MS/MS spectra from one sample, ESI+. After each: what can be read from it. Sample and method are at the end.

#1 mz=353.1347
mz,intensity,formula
173.0967,8,C12H13O+
175.0754,9,C11H11O2+
185.0966,8,C13H13O+
201.0553,10,C12H9O3+
201.0905,11,C13H13O2+
215.0709,10,C13H11O3+
217.0855,8,C13H13O3+
220.0971,8,C12H14NO3+
243.1025,8,C15H15O3+
244.0978,8,C14H14NO3+
245.0814,8,C14H13O4+
246.1122,11,C14H16NO3+
261.0776,10,
271.0993,11,
289.0750,15,
289.1140,19,
291.1329,11,
293.1126,11,C14H17N2O5+ (loss of C2H4O2)
307.0870,12,
307.1280,25,
308.1134,8,C15H18NO6+ (loss of CH3NO)
317.1127,25,C16H17N2O5+ (loss of 2 H2O)
318.0996,9,
335.0836,16,
335.1234,74,C16H19N2O6+ (loss of H2O)
335.1617,14,
336.1073,16,C16H18NO7+ (loss of NH3)
353.1340,100,precursor
Interpretation: Best ion formula, uncertain: C16H21N2O7+. tR 2.9 min.

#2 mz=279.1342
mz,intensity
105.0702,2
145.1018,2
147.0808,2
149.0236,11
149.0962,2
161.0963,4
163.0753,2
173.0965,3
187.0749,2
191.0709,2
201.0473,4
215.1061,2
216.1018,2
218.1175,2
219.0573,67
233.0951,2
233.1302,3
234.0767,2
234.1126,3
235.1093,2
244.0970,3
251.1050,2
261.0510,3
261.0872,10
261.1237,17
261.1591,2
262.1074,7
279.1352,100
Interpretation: Best ion formula, uncertain: C14H19N2O4+. This scan alone may not settle the call. tR 2.9 min.

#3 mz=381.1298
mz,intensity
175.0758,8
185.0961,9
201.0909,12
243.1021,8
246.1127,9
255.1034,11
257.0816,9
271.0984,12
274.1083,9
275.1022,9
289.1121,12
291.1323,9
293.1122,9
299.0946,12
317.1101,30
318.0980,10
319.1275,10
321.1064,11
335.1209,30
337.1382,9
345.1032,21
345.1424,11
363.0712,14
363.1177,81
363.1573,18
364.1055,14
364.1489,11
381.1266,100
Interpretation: Not annotated. tR 2.9 min.

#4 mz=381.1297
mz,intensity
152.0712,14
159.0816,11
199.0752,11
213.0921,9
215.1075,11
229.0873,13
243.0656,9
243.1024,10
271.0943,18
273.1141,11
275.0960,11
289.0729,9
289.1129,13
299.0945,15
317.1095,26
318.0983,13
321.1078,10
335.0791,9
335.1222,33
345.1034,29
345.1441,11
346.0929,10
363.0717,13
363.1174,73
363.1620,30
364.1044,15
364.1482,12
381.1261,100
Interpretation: Neutral losses: NH3 to 364.1044, H2O + NH3 to 346.0929, C2H4O2 to 321.1078. Small ions: 152.0712 C8H10NO2+. tR 3.0 min.

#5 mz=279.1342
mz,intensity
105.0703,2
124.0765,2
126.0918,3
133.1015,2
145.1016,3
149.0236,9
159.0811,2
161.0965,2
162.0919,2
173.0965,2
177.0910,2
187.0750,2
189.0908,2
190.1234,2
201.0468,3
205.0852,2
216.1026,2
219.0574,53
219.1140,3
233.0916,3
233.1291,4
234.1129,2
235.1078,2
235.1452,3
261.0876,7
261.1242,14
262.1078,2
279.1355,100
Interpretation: Best ion formula, uncertain: C14H19N2O4+. This scan alone may not settle the call. tR 3.0 min.

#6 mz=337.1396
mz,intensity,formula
119.0857,3,C9H11+
157.1018,3,C12H13+
163.0751,3,C10H11O2+
173.0963,4,C12H13O+
175.0751,3,C11H11O2+
185.0965,3,C13H13O+
201.0905,3,C13H13O2+
203.0705,3,C12H11O3+
217.0862,3,C13H13O3+
245.0800,3,
258.1124,3,C15H16NO3+ (loss of CH5NO3)
259.1086,3,C14H15N2O3+ (loss of C2H6O3)
273.0834,5,
273.1198,6,
274.1080,5,C15H16NO4+ (loss of CH5NO2)
275.1383,5,
277.1179,7,C14H17N2O4+ (loss of C2H4O2)
291.0961,6,
291.1331,10,
292.1196,4,
293.1513,3,
301.1165,7,
302.1022,3,C16H16NO5+ (loss of H2O + NH3)
319.0896,11,
319.1288,32,C16H19N2O5+ (loss of H2O)
319.1652,5,
320.1130,8,C16H18NO6+ (loss of NH3)
337.1400,100,precursor
Interpretation: Best ion formula, uncertain: C16H21N2O6+. tR 2.9 min.

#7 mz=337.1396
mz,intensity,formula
122.0602,12,C7H8NO+
143.0857,14,C11H11+
159.0805,12,C11H11O+
161.0964,18,C11H13O+
164.0708,12,C9H10NO2+
175.0754,18,C11H11O2+
187.1118,12,C13H15O+
188.1074,12,C12H14NO+
189.0914,12,C12H13O2+
201.0914,15,C13H13O2+
204.1022,16,C12H14NO2+
229.0870,14,C14H13O3+
232.0972,21,C13H14NO3+
250.1079,12,C13H16NO4+ (loss of C3H5NO2)
257.0825,13,
275.1003,41,
276.0877,15,C14H14NO5+ (loss of C2H7NO)
277.1176,15,
279.0973,17,C13H15N2O5+ (loss of C3H6O)
293.1116,44,
294.0984,11,C14H16NO6+ (loss of C2H5N)
303.0957,39,
303.1331,13,
304.0826,12,
321.1076,100,C15H17N2O6+ (loss of CH4)
321.1448,40,
322.0936,14,
322.1310,13,
Interpretation: Best ion formula, uncertain: C16H21N2O6+. This scan alone may not settle the call. tR 2.9 min.

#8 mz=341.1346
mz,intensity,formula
159.0805,17,C11H11O+
161.0964,14,C11H13O+
175.0757,17,C11H11O2+
189.0906,23,C12H13O2+
203.0700,20,C12H11O3+
205.0858,15,C12H13O3+
213.0916,18,C14H13O2+
217.0866,18,C13H13O3+
231.0654,16,C13H11O4+
231.1026,18,C14H15O3+
234.1128,21,C13H16NO3+
236.0922,16,C12H14NO4+
252.1243,17,C13H18NO4+ (loss of C2H3NO3)
259.1015,19,
262.1083,14,C14H16NO4+ (loss of CH5NO3)
277.0717,14,C14H13O6+ (loss of CH8N2O)
277.1172,32,
278.1013,29,
295.0858,23,
295.1281,28,
296.1134,22,C14H18NO6+ (loss of CH3NO)
305.1080,39,
306.0966,27,C15H16NO6+ (loss of H2O + NH3)
323.0827,26,
323.1232,100,C15H19N2O6+ (loss of H2O)
323.1627,16,
324.1072,50,C15H18NO7+ (loss of NH3)
341.1354,99,precursor
Interpretation: Best ion formula, uncertain: C15H21N2O7+. This scan alone may not settle the call. tR 2.9 min.

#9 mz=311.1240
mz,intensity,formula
107.0858,7,C8H11+
110.0604,7,C6H8NO+
124.0759,7,C7H10NO+
136.0757,7,C8H10NO+
173.0963,7,C12H13O+
175.0756,8,C11H11O2+
176.1073,7,C11H14NO+
187.0760,7,C12H11O2+
190.0865,7,C11H12NO2+
201.0908,7,C13H13O2+
204.1021,11,C12H14NO2+
209.1163,17,
220.0967,10,C12H14NO3+ (loss of C2H5NO3)
222.1120,8,C12H16NO3+ (loss of C2H3NO3)
237.1135,13,
247.0614,8,C13H11O5+ (loss of CH8N2O)
247.1074,11,C13H15N2O3+ (loss of CH2O2 + H2O)
248.0920,11,C13H14NO4+ (loss of CH5NO2)
249.1232,9,C13H17N2O3+ (loss of CH2O3)
265.1193,20,C13H17N2O4+ (loss of CH2O2)
266.1029,13,C13H16NO5+ (loss of CH3NO)
267.1358,7,
275.1001,15,
276.0878,11,C14H14NO5+ (loss of H2O + NH3)
293.1127,62,C14H17N2O5+ (loss of H2O)
293.1498,23,
294.0977,19,C14H16NO6+ (loss of NH3)
311.1239,100,precursor
Interpretation: Likely formula C14H18N2O6 ([M+H]+, ion C14H19N2O6+). tR 2.8 min.
Candidates for C14H18N2O6 [M+H]+, with the chance of each: O=C(O)CCCCN=CC=C1C=C(C(=O)O)NC(C(=O)O)C1: 0.15 | Valine-betaxanthin, CC(C)C(N=CC=C1C=C(C(=O)O)NC(C(=O)O)C1)C(=O)O: 0.08 | NC(Cc1ccc(O)cc1C(=O)C(N)CCC(=O)O)C(=O)O: 0.04 | none of these: 0.73

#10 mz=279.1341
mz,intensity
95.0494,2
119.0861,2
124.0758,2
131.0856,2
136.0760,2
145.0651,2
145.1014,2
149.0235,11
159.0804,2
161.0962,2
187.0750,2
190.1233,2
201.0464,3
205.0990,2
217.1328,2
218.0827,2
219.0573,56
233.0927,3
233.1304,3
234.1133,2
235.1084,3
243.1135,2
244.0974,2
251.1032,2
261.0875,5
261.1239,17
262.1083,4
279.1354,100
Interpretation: Best ion formula, uncertain: C14H19N2O4+. This scan alone may not settle the call. tR 2.8 min.

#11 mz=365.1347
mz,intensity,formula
95.0493,5,C6H7O+
157.1016,5,C12H13+
159.0806,6,C11H11O+
173.0968,5,C12H13O+
185.0963,7,C13H13O+
199.0747,6,C13H11O2+
201.0912,5,C13H13O2+
227.1066,7,C15H15O2+
255.1015,5,C16H15O3+
258.1135,5,C15H16NO3+
273.0789,6,
275.0942,6,
283.0998,8,
286.1070,5,C16H16NO4+ (loss of CH5NO3)
301.0738,6,
301.1129,12,
302.1024,6,C16H16NO5+ (loss of CH5NO2)
303.1319,7,
305.1141,6,C15H17N2O5+ (loss of C2H4O2)
319.0863,6,
319.1272,20,
321.1468,5,
329.1111,12,
347.0829,9,
347.1232,44,C17H19N2O6+ (loss of H2O)
347.1624,9,
348.1115,5,
365.1332,100,precursor
Interpretation: Likely formula C17H20N2O7 ([M+H]+, ion C17H21N2O7+). This scan alone may not settle the call. tR 2.9 min.

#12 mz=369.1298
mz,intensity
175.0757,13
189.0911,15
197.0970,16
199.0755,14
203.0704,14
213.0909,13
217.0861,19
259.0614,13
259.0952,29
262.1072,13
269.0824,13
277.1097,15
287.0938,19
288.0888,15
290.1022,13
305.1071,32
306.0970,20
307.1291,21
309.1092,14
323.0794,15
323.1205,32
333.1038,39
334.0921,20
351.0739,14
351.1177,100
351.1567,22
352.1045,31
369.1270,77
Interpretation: Neutral losses: NH3 to 352.1045, H2O + NH3 to 334.0921, C2H4O2 to 309.1092. tR 2.8 min.

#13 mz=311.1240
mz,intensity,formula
124.0759,11,C7H10NO+
131.0856,11,C10H11+
159.0806,8,C11H11O+
161.0966,9,C11H13O+
163.0754,9,C10H11O2+
176.1076,10,C11H14NO+
177.0908,10,C11H13O2+
204.1022,15,C12H14NO2+
205.0862,8,C12H13O3+
206.0815,8,C11H12NO3+
207.1139,7,C11H15N2O2+
209.1162,12,
220.0964,9,C12H14NO3+ (loss of C2H5NO3)
237.1133,12,C13H17O4+ (loss of CH2N2O2)
247.1116,14,
248.0916,15,C13H14NO4+ (loss of CH5NO2)
249.1249,10,
250.1086,8,C13H16NO4+ (loss of CH3NO2)
251.1018,8,
263.1398,10,
265.1182,25,C13H17N2O4+ (loss of CH2O2)
266.1029,10,C13H16NO5+ (loss of CH3NO)
275.1009,12,
276.0877,8,C14H14NO5+ (loss of H2O + NH3)
293.1130,59,C14H17N2O5+ (loss of H2O)
293.1495,25,
294.0983,20,C14H16NO6+ (loss of NH3)
311.1247,100,precursor
Interpretation: Likely formula C14H18N2O6 ([M+H]+, ion C14H19N2O6+). tR 2.9 min.
Candidates for C14H18N2O6 [M+H]+, with the chance of each: NC(CC(=O)O)C(=O)C1(CC(NC=O)C(=O)O)C=CC=CC1: 0.04 | O=C(O)CC12OC3C=CCCCNC3C1C(=O)NC2C(=O)O: 0.04 | O=C(O)CCCCN=CC=C1C=C(C(=O)O)NC(C(=O)O)C1: 0.04 | Valine-betaxanthin, CC(C)C(N=CC=C1C=C(C(=O)O)NC(C(=O)O)C1)C(=O)O: 0.03 | 1,2-bis(2-isocyanatoethyl)cyclohexane-1,4-dicarboxylic acid, O=C=NCCC1CC(C(=O)O)CCC1(CCN=C=O)C(=O)O: 0.03 | none of these: 0.82

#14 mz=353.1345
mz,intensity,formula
124.0761,7,C7H10NO+
147.0806,7,C10H11O+
159.0807,7,C11H11O+
173.0963,8,C12H13O+
185.0965,8,C13H13O+
201.0914,10,C13H13O2+
215.1070,10,C14H15O2+
229.0880,8,
243.1018,8,C15H15O3+
246.1126,10,C14H16NO3+
261.0776,7,
271.1005,8,
275.1002,7,C11H17NO7+•
289.0751,10,
289.1148,25,
290.1035,9,C15H16NO5+ (loss of CH5NO2)
291.1341,8,C15H19N2O4+ (loss of CH2O3)
293.1130,10,C14H17N2O5+ (loss of C2H4O2)
307.0872,14,
307.1275,25,
308.1173,10,
317.1107,24,
318.0953,13,
335.0837,21,
335.1240,67,C16H19N2O6+ (loss of H2O)
335.1609,12,
336.1074,15,C16H18NO7+ (loss of NH3)
353.1339,100,precursor
Interpretation: Best ion formula, uncertain: C16H21N2O7+. tR 2.9 min.

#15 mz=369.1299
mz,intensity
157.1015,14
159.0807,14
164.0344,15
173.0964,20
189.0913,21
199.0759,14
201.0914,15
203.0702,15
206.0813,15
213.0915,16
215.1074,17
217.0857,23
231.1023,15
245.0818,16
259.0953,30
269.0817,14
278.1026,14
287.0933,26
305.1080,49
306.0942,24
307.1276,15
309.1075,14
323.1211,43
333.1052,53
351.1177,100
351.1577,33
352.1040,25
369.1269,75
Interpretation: Neutral losses: NH3 to 352.1040. Small ions: 157.1015 C12H13+. tR 3.0 min.

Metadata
Source given for the study: environmental samples
Mass spectrometer: Q Exactive
Run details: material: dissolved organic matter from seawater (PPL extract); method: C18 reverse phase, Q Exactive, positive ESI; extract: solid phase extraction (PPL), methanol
Study: Lab ETNP 2017 and 2018
Tags: DOM, marine metabolomes
Accession: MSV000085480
